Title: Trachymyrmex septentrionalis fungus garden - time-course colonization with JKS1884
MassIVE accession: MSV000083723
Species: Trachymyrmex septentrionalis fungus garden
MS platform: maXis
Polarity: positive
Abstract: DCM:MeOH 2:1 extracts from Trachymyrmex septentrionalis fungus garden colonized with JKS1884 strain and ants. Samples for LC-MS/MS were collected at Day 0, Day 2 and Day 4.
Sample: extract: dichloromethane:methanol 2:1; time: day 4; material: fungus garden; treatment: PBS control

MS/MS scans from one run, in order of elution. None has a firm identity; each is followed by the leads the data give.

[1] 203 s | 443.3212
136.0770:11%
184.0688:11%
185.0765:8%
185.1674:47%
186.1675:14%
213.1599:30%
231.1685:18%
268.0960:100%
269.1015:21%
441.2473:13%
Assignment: Fragments with one fitting formula: 136.0770 C8H10NO+.

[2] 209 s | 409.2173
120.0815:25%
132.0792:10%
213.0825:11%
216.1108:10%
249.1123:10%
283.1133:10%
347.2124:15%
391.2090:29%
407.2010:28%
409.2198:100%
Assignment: Precursor loses H2O to 391.2090. Fragments with one fitting formula: 120.0815 C8H10N+.

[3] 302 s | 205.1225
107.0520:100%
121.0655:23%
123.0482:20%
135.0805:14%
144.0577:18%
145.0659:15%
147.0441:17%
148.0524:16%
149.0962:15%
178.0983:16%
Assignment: Tentative composition C13H17O2+.

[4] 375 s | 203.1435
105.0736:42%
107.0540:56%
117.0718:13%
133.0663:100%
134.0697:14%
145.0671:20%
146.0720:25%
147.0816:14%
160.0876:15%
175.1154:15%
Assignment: Tentative composition C14H19O+. The call may need more than this one scan. Some main peaks are unassigned, so the spectrum may be mixed.

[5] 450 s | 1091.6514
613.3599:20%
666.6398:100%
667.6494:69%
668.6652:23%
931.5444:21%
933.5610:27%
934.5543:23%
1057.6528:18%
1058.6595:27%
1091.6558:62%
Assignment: Not annotated.

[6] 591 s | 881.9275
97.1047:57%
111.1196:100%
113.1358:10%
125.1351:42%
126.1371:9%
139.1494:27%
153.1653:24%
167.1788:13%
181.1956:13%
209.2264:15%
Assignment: Fragments with one fitting formula: 153.1653 C11H21+, 139.1494 C10H19+.

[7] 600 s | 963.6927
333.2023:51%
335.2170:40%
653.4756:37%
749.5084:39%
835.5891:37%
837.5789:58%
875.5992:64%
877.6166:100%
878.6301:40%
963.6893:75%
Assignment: No annotation.

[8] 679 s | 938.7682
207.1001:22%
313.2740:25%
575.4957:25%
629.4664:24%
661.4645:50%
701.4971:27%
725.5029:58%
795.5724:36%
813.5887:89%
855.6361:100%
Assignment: Not annotated.
